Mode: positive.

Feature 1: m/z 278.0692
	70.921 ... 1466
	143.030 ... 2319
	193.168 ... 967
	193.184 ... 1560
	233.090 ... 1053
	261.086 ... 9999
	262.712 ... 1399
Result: Ion formula probably C10H16NO6S+. A better scan would help confirm this. Some main peaks are unassigned, so the spectrum may be mixed. Retention time: 2.3 min.

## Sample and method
Source: Homo sapiens
MS platform: LTQ Orbitrap
Study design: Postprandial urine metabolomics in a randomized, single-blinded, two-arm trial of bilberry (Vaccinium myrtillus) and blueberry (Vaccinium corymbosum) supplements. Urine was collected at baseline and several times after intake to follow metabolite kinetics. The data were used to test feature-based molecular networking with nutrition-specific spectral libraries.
Treatment: bilberry (Vaccinium myrtillus) supplement
Time: 240 min
Method: positive ionization, DDA, LTQ Orbitrap
Material: urine
Study: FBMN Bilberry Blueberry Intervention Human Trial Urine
